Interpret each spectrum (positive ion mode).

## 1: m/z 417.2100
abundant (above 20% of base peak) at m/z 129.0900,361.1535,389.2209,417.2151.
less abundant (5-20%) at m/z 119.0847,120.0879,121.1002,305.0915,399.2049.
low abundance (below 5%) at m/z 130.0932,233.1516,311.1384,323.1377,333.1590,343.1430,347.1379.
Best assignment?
By mass alone: 129.0900 C7H13O2+, 121.1002 C9H13+, 119.0847 C9H11+. tR 1338 s.

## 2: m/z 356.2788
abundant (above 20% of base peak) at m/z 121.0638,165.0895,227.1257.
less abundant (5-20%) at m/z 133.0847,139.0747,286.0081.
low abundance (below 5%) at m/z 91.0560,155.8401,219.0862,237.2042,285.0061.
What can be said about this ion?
By mass alone: 139.0747 C8H11O2+, 133.0847 C6H13O3+, 121.0638 C8H9O+. Possible markers: 133.0847 (polyethylene glycol unit). tR 1351 s.

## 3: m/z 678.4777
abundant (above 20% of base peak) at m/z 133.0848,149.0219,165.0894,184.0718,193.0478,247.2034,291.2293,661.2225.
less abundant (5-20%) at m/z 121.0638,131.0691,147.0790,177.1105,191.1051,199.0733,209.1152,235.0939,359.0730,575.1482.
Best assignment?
Tentative formulas, best first: C41H64N3O5+, score 0.28. By mass alone: 133.0848 C6H13O3+, 131.0691 C6H11O3+, 121.0638 C8H9O+. Possible markers: 133.0848 (polyethylene glycol unit). tR 1352 s.

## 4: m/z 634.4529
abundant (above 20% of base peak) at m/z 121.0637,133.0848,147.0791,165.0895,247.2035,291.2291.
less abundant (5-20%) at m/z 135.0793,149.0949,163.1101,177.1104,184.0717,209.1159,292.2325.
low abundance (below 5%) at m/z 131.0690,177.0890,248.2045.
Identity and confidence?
By mass alone: 163.1101 C11H15O+, 149.0949 C10H13O+, 135.0793 C9H11O+, 133.0848 C6H13O3+, 121.0637 C8H9O+. Possible markers: 133.0848 (polyethylene glycol unit). tR 1352 s.

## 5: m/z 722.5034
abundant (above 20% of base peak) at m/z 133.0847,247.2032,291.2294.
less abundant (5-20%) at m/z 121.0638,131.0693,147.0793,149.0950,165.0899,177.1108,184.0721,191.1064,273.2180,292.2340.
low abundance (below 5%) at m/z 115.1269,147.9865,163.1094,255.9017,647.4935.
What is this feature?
Tentative formulas, best first: C43H68N3O6+, score 0.25. By mass alone: 165.0899 C10H13O2+, 149.0950 C10H13O+, 133.0847 C6H13O3+, 131.0693 C6H11O3+, 121.0638 C8H9O+. Possible markers: 133.0847 (polyethylene glycol unit). tR 1353 s.

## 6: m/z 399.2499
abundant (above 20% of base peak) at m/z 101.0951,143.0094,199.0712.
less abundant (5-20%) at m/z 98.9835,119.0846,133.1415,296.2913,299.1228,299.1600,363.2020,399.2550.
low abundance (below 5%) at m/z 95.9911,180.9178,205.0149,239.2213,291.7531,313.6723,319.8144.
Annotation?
By mass alone: 119.0846 C9H11+, 101.0951 C6H13O+. tR 1354 s.

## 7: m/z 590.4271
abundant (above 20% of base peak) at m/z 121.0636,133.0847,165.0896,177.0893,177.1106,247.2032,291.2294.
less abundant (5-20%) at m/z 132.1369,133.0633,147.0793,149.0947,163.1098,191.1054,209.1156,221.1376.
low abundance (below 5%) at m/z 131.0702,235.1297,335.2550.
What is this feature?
By mass alone: 149.0947 C10H13O+, 133.0847 C6H13O3+, 133.0633 C9H9O+, 132.1369 C7H18NO+, 121.0636 C8H9O+. Possible markers: 133.0847 (polyethylene glycol unit). tR 1354 s.

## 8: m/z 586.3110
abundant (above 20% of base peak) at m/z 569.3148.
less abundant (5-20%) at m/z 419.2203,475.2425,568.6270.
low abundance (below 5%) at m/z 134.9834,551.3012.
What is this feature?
Composition C36H44NO6+; not identified further. A better scan would help confirm this. tR 1362 s.

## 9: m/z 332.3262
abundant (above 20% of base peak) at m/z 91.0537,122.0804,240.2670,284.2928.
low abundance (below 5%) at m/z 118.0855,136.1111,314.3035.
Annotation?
By mass alone: 122.0804 C4H12NO3+, 91.0537 C7H7+. Possible markers: 91.0537 (benzyl or tropylium). tR 1400 s.

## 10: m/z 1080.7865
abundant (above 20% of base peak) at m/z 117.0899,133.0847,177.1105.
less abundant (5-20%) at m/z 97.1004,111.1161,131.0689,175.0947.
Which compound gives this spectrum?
Likely formula C54H110O19 ([M+NH4]+, ion C54H114NO19+). Class: Organooxygen compounds. Confidence 0.89. tR 1442 s.
Chance of each structure for C54H110O19 [M+NH4]+: CCCCCCCCCCCCCCCCCCOCCOCCOCCOCCOCCOCCOCCOCCOCCOCCOCCOCCOCCOCCOCCOCCOCCOCCO 0.50 | none of these 0.50
Assigned peaks: 97.1004: C7H13+ | 111.1161: C8H15+ | 117.0899: C6H13O2+ | 131.0689: C6H11O3+ | 133.0847: C6H13O3+ | 175.0947: C8H15O4+ | 177.1105: C8H17O4+

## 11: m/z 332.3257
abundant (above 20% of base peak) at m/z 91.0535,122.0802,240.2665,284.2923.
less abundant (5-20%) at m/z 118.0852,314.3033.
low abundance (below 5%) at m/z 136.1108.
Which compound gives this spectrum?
By mass alone: 122.0802 C4H12NO3+, 118.0852 C5H12NO2+, 91.0535 C7H7+. Possible markers: 91.0535 (benzyl or tropylium). tR 1490 s.

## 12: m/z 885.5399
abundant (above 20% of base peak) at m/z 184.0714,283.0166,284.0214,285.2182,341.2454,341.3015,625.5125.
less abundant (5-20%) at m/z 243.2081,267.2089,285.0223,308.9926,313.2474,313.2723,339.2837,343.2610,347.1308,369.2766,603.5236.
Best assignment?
Composition C47H82O13P+; not identified further. Class: Glycerophospholipids. Confidence 0.98. tR 1513 s.
Assigned peaks: 184.0714: C9H12O4+• | 243.2081: C18H27+ | 267.2089: C20H27+ | 285.2182: C20H29O+ | 341.2454: C23H33O2+ | 341.3015: C21H41O3+ | 343.2610: C23H35O2+ | 347.1308: C15H23O9+ | 369.2766: C25H37O2+

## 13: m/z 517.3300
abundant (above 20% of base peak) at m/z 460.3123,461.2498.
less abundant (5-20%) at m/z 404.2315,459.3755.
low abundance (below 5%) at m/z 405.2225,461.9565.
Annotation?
Best ion formula, uncertain: C31H48O4P+. What was isolated is the M+2 isotope of that ion. tR 1513 s.

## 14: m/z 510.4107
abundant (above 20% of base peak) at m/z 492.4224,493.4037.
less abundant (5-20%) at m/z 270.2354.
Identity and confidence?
Composition C30H56NO5+; not identified further. A better scan would help confirm this. Some main peaks are unassigned, so the spectrum may be mixed. tR 1575 s.

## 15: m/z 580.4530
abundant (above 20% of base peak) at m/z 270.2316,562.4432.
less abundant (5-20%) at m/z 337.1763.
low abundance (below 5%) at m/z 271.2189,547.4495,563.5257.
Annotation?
Precursor loses H2O to 562.4432. tR 1611 s.

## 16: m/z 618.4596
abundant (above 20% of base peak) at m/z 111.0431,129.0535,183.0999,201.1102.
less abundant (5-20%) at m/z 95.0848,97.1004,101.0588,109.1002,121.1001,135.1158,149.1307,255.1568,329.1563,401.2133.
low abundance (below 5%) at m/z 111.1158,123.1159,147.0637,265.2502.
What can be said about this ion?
By mass alone: 135.1158 C10H15+, 129.0535 C6H9O3+, 121.1001 C9H13+, 111.0431 C6H7O2+, 109.1002 C8H13+, 101.0588 C5H9O2+, 97.1004 C7H13+, 95.0848 C7H11+. tR 1616 s.

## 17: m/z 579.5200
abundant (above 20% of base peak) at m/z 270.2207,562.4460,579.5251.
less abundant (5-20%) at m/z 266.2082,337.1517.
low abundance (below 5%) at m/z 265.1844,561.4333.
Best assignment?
Best ion formula, uncertain: C37H69O4+. What was isolated is the M+2 isotope of that ion. tR 1620 s.

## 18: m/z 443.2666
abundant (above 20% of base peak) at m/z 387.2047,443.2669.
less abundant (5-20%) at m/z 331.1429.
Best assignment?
Best ion formula, uncertain: C27H40O3P+. Class: Benzene and substituted derivatives. Confidence 0.55. tR 1712 s.
Assigned peaks: 331.1429: C19H24O3P+ | 387.2047: C23H32O3P+ | 443.2669: C27H40O3P+ (precursor)

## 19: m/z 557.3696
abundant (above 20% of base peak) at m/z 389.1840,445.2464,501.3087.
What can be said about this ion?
Tentative formulas, best first: C34H54O4P+, score 0.23. Precursor loses C4H8 to 501.3087. tR 1759 s.

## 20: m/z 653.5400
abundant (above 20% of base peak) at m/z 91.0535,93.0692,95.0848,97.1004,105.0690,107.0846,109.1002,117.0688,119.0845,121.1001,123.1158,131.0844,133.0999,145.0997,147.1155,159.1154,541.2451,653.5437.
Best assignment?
By mass alone: 159.1154 C12H15+, 147.1155 C11H15+, 145.0997 C11H13+, 133.0999 C10H13+, 131.0844 C10H11+, 123.1158 C9H15+, 121.1001 C9H13+, 119.0845 C9H11+, 117.0688 C9H9+, 109.1002 C8H13+, 107.0846 C8H11+, 105.0690 C8H9+, 97.1004 C7H13+, 95.0848 C7H11+, 93.0692 C7H9+, 91.0535 C7H7+. Possible markers: 91.0535 (benzyl or tropylium). tR 1790 s.

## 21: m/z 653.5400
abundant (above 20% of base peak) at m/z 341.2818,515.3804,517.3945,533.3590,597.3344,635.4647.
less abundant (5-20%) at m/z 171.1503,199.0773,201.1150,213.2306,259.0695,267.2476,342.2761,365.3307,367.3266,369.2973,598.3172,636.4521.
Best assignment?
Best ion formula, uncertain: C41H74NaO4+. This ion alone may not settle the call. Some main peaks are unassigned, so the spectrum may be mixed. tR 1852 s.

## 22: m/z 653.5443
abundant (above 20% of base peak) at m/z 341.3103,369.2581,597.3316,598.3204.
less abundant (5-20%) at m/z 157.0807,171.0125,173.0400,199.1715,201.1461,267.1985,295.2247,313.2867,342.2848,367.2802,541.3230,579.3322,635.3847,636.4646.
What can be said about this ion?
Composition C43H73O4+; not identified further. A better scan would help confirm this. Some main peaks are unassigned, so the spectrum may be mixed. tR 1943 s.

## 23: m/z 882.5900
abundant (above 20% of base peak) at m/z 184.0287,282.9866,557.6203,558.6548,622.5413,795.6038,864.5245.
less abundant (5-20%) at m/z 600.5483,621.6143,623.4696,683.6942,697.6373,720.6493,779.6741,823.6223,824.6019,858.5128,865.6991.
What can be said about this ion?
Best ion formula, uncertain: C52H85NO8P+. A better scan would help confirm this. tR 2074 s.

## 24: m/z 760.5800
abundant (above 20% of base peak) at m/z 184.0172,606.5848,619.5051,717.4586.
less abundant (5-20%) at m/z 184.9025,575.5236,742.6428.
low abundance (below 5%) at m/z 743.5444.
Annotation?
Best ion formula, uncertain: C42H83NO8P+. A better scan would help confirm this. tR 2094 s.

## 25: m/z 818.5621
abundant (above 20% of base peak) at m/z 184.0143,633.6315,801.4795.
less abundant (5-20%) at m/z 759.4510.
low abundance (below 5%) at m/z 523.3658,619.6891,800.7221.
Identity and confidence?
Best ion formula, uncertain: C47H81NO8P+. tR 2112 s.

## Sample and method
Organism: Homo sapiens
Instrument: LTQ Orbitrap Velos
Preparation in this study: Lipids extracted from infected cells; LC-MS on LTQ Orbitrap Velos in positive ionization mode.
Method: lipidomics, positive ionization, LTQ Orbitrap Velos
Material: cells
Dose: MOI 5
Strain: 2B4
Time: 24 h post-infection
Treatment: icSARS-CoV delta ORF6 mutant infection
Project: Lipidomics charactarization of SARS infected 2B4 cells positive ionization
